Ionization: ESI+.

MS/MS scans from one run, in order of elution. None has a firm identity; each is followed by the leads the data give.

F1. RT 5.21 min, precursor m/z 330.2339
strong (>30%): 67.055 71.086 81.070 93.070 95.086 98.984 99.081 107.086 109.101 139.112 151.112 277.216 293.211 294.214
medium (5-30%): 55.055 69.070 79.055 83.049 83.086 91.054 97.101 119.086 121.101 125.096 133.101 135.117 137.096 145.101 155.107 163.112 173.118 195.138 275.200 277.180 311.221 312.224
Mass differences fit H2O to 312.224, 2 H2O to 294.214. Fragments with one fitting formula: 125.096 C8H13O+, 121.101 C9H13+, 119.086 C9H11+, 109.101 C8H13+, 107.086 C8H11+, 99.081 C6H11O+, 97.101 C7H13+, 95.086 C7H11+, 93.070 C7H9+, 91.054 C7H7+, 83.086 C6H11+, 83.049 C5H7O+, 81.070 C6H9+, 79.055 C6H7+, 71.086 C5H11+, 69.070 C5H9+, 67.055 C5H7+, 55.055 C4H7+. Often a marker: 91.054 (benzyl or tropylium); isomers are possible.

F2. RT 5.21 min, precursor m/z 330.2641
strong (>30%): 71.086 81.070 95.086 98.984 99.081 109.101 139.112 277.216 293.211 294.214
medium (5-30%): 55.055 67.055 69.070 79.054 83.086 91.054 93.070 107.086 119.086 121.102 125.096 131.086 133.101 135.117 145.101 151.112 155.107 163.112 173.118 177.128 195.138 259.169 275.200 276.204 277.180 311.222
Ion formula probably C18H36NO4+.
Fragment ions: 277.216: C18H29O2+ (loss of 2 H2O + NH3) | 177.128: C12H17O+ | 173.118: C9H17O3+ | 163.112: C11H15O+ | 155.107: C9H15O2+ | 151.112: C10H15O+ | 145.101: C11H13+ | 139.112: C9H15O+ | 135.117: C10H15+ | 133.101: C10H13+ | 131.086: C10H11+ | 125.096: C8H13O+ | 121.102: C9H13+ | 119.086: C9H11+ | 109.101: C8H13+ | 107.086: C8H11+ | 99.081: C6H11O+ | 95.086: C7H11+ | 93.070: C7H9+ | 91.054: C7H7+ | 83.086: C6H11+ | 81.070: C6H9+ | 79.054: C6H7+ | 71.086: C5H11+ | 69.070: C5H9+ | 67.055: C5H7+ | 55.055: C4H7+

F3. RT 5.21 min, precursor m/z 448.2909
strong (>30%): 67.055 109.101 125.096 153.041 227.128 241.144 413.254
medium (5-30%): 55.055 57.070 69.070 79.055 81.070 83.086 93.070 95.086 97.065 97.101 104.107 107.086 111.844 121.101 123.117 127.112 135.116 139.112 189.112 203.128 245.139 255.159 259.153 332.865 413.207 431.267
Mass differences fit H2O + NH3 to 413.254. Fragments with one fitting formula: 139.112 C9H15O+, 135.116 C10H15+, 125.096 C8H13O+, 123.117 C9H15+, 121.101 C9H13+, 109.101 C8H13+, 107.086 C8H11+, 104.107 C5H14NO+, 97.101 C7H13+, 95.086 C7H11+, 93.070 C7H9+, 83.086 C6H11+, 81.070 C6H9+, 79.055 C6H7+, 69.070 C5H9+, 67.055 C5H7+, 57.070 C4H9+, 55.055 C4H7+.

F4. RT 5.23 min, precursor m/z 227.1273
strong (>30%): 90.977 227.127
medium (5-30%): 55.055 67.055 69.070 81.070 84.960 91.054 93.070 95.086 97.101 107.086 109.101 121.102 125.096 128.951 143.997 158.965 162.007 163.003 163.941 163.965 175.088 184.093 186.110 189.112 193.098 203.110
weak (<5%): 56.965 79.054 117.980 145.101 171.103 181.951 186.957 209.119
Ion formula probably C12H19O4+. Some main peaks are unassigned, so the spectrum may be mixed.

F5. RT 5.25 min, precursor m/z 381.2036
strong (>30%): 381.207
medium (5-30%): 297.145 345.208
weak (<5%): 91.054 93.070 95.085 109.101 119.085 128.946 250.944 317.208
Fragments with one fitting formula: 119.085 C9H11+, 109.101 C8H13+, 95.085 C7H11+, 93.070 C7H9+, 91.054 C7H7+. Often a marker: 91.054 (benzyl or tropylium); isomers are possible.

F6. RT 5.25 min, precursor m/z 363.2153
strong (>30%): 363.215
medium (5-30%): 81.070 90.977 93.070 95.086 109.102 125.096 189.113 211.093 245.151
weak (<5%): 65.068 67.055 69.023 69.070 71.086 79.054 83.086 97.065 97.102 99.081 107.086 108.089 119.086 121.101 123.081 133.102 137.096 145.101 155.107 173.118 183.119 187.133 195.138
Fragments with one fitting formula: 173.118 C9H17O3+, 155.107 C9H15O2+, 145.101 C11H13+, 137.096 C9H13O+, 133.102 C10H13+, 125.096 C8H13O+, 123.081 C8H11O+, 121.101 C9H13+, 119.086 C9H11+, 109.102 C8H13+, 107.086 C8H11+, 99.081 C6H11O+, 97.102 C7H13+, 95.086 C7H11+, 93.070 C7H9+, 83.086 C6H11+, 81.070 C6H9+, 79.054 C6H7+, 71.086 C5H11+, 69.070 C5H9+, 67.055 C5H7+. Tentative formulas, best first: C21H31O5+, score 0.22.

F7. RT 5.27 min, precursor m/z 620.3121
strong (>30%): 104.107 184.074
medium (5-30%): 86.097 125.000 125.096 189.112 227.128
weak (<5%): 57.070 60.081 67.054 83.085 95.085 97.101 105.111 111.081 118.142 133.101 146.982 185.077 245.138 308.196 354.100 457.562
Fragments with one fitting formula: 125.096 C8H13O+, 104.107 C5H14NO+, 86.097 C5H12N+. Often a marker: 104.107 (choline); isomers are possible.

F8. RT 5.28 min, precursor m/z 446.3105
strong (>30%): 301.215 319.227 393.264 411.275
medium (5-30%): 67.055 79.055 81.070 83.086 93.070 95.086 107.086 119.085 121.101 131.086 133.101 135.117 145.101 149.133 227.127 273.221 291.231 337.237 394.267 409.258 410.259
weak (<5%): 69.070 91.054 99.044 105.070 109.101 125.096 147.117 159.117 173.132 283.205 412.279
Mass differences fit H2O + NH3 to 411.275. Tentative formulas, best first: C23H44NO7+, score 0.60. If C23H44NO7+: peaks explained: 411.275 C23H39O6+, 393.264 C23H37O5+, 337.237 C20H33O4+, 319.227 C20H31O3+, 301.215 C20H29O2+, 283.205 C20H27O+, 227.127 C12H19O4+, 159.117 C12H15+, 149.133 C11H17+, 145.101 C11H13+, 135.117 C10H15+, 133.101 C10H13+, 131.086 C10H11+, 125.096 C8H13O+, 121.101 C9H13+, 119.085 C9H11+, 109.101 C8H13+, 107.086 C8H11+, 105.070 C8H9+, 95.086 C7H11+, 93.070 C7H9+, 91.054 C7H7+, 83.086 C6H11+, 81.070 C6H9+, 79.055 C6H7+, 69.070 C5H9+, 67.055 C5H7+.

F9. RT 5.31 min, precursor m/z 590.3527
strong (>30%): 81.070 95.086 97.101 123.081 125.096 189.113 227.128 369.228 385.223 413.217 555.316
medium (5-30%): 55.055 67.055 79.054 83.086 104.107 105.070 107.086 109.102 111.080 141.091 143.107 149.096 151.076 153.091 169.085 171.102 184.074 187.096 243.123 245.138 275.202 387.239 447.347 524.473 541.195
Ion formula probably C29H52NO11+.
Fragment ions: 555.316: C29H47O10+ (loss of H2O + NH3) | 447.347: C28H47O4+ | 413.217: C21H33O8+ | 387.239: C20H35O7+ | 385.223: C20H33O7+ | 369.228: C20H33O6+ | 275.202: C18H27O2+ | 245.138: C12H21O5+ | 243.123: C12H19O5+ | 227.128: C12H19O4+ | 189.113: C9H17O4+ | 187.096: C9H15O4+ | 184.074: C9H12O4+• | 171.102: C9H15O3+ | 169.085: C9H13O3+ | 153.091: C9H13O2+ | 151.076: C9H11O2+ | 149.096: C10H13O+ | 143.107: C8H15O2+ | 141.091: C8H13O2+ | 125.096: C8H13O+ | 123.081: C8H11O+ | 111.080: C7H11O+ | 109.102: C8H13+ | 107.086: C8H11+ | 105.070: C8H9+ | 97.101: C7H13+ | 95.086: C7H11+ | 83.086: C6H11+ | 81.070: C6H9+ | 79.054: C6H7+ | 67.055: C5H7+ | 55.055: C4H7+

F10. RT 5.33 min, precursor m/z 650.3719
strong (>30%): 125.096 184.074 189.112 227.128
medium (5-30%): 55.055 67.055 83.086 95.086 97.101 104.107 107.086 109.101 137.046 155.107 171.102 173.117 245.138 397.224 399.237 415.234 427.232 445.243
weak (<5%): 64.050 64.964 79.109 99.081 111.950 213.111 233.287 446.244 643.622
Fragments with one fitting formula: 171.102 C9H15O3+, 155.107 C9H15O2+, 125.096 C8H13O+, 109.101 C8H13+, 107.086 C8H11+, 104.107 C5H14NO+, 97.101 C7H13+, 95.086 C7H11+, 83.086 C6H11+, 67.055 C5H7+, 55.055 C4H7+. Often a marker: 104.107 (choline); isomers are possible. Tentative formulas, best first: C31H56NO13+, score 0.21.

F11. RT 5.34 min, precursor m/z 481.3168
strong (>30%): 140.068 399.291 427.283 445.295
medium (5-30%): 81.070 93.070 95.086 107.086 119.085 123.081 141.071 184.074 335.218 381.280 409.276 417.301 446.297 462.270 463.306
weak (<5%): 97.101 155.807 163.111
Mass differences fit 2 H2O to 445.295, CH2O2 + H2O to 417.301. Fragments with one fitting formula: 123.081 C8H11O+, 119.085 C9H11+, 107.086 C8H11+, 95.086 C7H11+, 93.070 C7H9+, 81.070 C6H9+.

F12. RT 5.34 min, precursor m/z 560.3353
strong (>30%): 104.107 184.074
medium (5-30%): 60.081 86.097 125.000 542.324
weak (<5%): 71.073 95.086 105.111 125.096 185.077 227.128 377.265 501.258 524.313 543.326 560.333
C28H51NO8P+; most likely C28H50NO8P as [M+H]+. No structure assigned.
Fragment ions: 560.333: precursor | 542.324: C28H49NO7P+ (loss of H2O) | 184.074: C5H15NO4P+ | 125.000: C2H6O4P+ | 104.107: C5H14NO+ | 86.097: C5H12N+ | 60.081: C3H10N+

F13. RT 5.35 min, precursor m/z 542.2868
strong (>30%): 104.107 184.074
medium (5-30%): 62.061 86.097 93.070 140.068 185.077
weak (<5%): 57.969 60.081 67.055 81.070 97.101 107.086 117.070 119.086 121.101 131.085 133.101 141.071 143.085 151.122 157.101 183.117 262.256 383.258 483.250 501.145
Fragments with one fitting formula: 104.107 C5H14NO+, 93.070 C7H9+, 86.097 C5H12N+, 62.061 C2H8NO+. Often a marker: 104.107 (choline); isomers are possible.

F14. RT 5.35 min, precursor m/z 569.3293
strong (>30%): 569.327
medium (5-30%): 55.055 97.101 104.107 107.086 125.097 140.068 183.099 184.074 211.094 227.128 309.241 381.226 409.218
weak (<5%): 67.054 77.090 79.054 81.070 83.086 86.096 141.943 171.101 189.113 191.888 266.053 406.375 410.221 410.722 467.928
Fragments with one fitting formula: 125.097 C8H13O+, 107.086 C8H11+, 104.107 C5H14NO+, 97.101 C7H13+, 86.096 C5H12N+, 83.086 C6H11+, 81.070 C6H9+, 79.054 C6H7+, 67.054 C5H7+, 55.055 C4H7+. Often a marker: 104.107 (choline); isomers are possible.

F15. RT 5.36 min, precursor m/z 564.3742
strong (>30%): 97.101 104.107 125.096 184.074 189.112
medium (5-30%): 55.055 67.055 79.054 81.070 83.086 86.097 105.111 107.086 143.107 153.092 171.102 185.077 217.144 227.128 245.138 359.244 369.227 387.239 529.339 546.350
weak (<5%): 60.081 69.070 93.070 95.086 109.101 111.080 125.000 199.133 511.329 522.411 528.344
Fragments with one fitting formula: 171.102 C9H15O3+, 143.107 C8H15O2+, 125.096 C8H13O+, 107.086 C8H11+, 104.107 C5H14NO+, 97.101 C7H13+, 86.097 C5H12N+, 83.086 C6H11+, 81.070 C6H9+, 79.054 C6H7+, 67.055 C5H7+, 55.055 C4H7+. Often a marker: 104.107 (choline); isomers are possible.

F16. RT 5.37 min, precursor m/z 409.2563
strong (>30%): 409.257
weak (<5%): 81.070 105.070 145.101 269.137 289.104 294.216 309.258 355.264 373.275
Ion formula probably C21H38NaO6+. Another ion of the same compound would help confirm this.
Fragment ions: 409.257: precursor | 269.137: C12H22NaO5+ | 145.101: C11H13+ | 105.070: C8H9+ | 81.070: C6H9+
